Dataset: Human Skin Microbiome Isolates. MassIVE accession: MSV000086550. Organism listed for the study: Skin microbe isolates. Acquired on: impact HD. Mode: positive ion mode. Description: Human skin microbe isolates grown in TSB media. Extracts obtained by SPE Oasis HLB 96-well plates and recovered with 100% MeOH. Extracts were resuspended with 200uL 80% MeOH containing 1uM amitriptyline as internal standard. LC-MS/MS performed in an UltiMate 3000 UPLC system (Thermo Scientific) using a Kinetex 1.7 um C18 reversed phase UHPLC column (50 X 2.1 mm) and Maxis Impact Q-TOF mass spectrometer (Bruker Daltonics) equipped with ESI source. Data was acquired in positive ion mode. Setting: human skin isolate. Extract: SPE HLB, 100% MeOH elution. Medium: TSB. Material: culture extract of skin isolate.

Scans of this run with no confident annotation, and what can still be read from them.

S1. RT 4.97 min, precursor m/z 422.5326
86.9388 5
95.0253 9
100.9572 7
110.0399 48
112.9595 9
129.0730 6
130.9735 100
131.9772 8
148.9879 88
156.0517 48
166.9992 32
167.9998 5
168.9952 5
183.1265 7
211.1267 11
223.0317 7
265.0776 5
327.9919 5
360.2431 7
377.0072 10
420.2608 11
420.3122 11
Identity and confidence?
Likely inorganic or metal-containing ion. A better scan would help confirm this. (p = 0.78)

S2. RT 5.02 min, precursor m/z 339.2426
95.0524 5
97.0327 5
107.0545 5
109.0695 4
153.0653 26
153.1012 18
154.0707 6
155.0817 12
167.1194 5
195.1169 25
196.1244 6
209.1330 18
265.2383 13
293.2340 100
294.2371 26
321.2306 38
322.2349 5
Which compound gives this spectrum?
Neutral losses: H2O to 321.2306.

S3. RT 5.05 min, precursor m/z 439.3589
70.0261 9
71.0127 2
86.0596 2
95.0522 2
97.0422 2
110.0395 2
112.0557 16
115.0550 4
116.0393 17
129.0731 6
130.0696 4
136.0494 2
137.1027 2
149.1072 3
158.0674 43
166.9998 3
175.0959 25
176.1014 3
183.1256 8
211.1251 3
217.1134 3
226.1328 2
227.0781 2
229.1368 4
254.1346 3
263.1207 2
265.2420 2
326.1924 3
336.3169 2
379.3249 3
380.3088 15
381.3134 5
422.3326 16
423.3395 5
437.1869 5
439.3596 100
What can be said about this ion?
Neutral losses: NH3 to 422.3326. Low-mass fragments fit 149.1072 C9H13N2+.

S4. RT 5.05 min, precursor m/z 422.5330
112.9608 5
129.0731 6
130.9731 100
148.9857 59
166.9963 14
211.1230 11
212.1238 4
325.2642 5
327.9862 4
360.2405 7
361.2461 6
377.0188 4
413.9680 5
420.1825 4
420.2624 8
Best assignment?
Likely inorganic or metal-containing ion. (p = 0.80)

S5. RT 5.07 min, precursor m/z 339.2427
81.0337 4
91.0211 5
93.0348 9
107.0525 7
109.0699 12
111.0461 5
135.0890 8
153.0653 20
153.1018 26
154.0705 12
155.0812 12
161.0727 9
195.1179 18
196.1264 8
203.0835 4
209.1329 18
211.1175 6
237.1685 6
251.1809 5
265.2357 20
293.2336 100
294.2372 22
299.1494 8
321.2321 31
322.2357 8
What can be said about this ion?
Neutral losses: H2O to 321.2321. Low-mass fragments fit 153.1018 C8H13N2O+.

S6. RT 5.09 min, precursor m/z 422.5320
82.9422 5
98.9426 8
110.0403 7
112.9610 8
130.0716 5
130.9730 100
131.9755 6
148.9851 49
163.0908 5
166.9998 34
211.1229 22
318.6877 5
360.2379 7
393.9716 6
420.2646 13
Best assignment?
Likely inorganic or metal-containing ion. (p = 0.80)

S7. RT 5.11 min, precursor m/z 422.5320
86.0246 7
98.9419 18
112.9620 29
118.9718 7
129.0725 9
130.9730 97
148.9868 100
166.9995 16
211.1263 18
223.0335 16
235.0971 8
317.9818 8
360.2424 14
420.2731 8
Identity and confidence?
Likely inorganic or metal-containing ion. (p = 0.80)

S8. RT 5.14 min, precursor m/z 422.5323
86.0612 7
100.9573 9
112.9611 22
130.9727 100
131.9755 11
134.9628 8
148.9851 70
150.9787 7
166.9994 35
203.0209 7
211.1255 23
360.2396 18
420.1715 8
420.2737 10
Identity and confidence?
Likely inorganic or metal-containing ion. (p = 0.80)

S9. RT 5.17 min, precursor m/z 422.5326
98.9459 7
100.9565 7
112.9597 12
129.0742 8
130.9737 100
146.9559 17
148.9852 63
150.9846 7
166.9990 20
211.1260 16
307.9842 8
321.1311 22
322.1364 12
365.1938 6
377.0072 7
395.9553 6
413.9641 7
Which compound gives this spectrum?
Likely inorganic or metal-containing ion. A better scan would help confirm this. (p = 0.78)

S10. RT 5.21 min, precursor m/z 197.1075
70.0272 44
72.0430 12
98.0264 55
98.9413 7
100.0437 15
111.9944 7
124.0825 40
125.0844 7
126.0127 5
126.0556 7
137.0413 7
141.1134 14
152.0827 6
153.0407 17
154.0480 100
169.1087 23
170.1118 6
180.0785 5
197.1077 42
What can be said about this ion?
Unassigned.

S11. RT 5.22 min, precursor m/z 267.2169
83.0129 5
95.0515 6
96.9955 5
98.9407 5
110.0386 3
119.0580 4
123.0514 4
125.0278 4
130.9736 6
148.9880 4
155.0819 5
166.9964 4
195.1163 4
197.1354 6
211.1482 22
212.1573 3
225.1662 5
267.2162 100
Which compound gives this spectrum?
No annotation.

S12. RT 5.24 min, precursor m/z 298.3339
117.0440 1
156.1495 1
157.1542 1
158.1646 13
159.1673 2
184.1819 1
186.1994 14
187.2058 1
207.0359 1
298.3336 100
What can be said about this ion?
Unknown.

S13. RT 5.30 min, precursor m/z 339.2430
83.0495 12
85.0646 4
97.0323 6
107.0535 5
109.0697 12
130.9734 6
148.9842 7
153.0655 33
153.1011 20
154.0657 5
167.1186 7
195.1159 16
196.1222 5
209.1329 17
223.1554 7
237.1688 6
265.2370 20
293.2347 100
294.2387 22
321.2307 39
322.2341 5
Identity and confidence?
Neutral losses: H2O to 321.2307. Low-mass fragments fit 83.0495 C5H7O+.

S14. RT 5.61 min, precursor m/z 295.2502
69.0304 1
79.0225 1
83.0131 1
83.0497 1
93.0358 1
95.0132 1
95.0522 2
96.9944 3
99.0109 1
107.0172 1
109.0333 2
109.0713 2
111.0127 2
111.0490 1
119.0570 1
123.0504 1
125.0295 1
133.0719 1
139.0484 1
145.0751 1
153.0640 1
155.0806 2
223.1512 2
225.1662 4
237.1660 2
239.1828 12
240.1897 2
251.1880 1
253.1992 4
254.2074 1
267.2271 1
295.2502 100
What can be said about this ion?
Low-mass fragments fit 95.0132 C5H3O2+, 83.0497 C5H7O+, 83.0131 C4H3O2+.

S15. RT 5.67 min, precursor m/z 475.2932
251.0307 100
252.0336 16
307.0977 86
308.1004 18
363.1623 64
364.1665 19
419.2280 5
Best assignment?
Ion formula probably C26H35N8O+. Another ion of the same compound would help confirm this. Some main peaks are unassigned, so the spectrum may be mixed.

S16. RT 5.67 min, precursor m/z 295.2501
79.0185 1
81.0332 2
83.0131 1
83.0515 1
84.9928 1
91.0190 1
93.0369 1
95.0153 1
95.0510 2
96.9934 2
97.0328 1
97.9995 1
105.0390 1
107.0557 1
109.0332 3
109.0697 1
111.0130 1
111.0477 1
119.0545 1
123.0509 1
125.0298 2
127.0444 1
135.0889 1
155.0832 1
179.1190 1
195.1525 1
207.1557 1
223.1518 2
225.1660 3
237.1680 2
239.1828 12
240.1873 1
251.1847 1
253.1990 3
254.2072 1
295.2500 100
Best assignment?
Low-mass fragments fit 83.0131 C4H3O2+, 81.0332 C5H5O+.
